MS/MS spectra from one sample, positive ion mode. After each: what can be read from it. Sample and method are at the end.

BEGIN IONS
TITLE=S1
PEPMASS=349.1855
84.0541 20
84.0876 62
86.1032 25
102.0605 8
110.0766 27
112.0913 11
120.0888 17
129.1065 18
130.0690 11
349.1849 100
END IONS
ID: No annotation. RT = 144 s

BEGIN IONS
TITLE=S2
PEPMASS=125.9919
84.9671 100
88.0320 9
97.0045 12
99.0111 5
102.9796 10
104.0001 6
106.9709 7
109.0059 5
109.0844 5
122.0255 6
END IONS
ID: Likely inorganic or metal-containing ion. (p = 0.80). RT = 139 s

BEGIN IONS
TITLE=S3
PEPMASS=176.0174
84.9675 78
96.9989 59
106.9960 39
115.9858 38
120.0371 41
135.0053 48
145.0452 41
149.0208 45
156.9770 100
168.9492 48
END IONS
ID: Not annotated. RT = 139 s

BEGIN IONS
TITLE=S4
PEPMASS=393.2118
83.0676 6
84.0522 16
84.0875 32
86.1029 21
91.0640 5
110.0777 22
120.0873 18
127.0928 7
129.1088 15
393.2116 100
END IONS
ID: Unknown. RT = 145 s

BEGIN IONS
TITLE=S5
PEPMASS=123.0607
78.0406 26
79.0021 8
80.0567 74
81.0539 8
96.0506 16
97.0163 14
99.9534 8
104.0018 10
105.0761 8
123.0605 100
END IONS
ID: Precursor loses HCN to 96.0506, CH3NO to 78.0406. RT = 138 s

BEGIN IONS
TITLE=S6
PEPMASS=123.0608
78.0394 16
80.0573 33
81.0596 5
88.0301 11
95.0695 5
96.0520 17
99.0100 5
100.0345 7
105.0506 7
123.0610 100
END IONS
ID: Precursor loses H2O to 105.0506, CH3NO to 78.0394. RT = 143 s

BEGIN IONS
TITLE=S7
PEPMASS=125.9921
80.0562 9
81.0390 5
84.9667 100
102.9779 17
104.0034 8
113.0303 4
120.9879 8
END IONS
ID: Likely inorganic or metal-containing ion. (p = 0.80). RT = 138 s

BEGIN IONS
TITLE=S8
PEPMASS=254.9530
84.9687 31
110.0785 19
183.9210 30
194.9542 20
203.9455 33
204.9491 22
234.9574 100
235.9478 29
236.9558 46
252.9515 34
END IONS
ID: Likely inorganic or metal-containing ion. This scan alone may not settle the call. (p = 0.78). RT = 137 s

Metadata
Sample origin: Mus musculus
Acquired on: impact
Run details: treatment: uninfected control; material: ear tissue, lesion site or matched center; time: 8 weeks post-infection; extract: aqueous (50% methanol)
Dataset: Leishmania major ear infection Apr 2017
MassIVE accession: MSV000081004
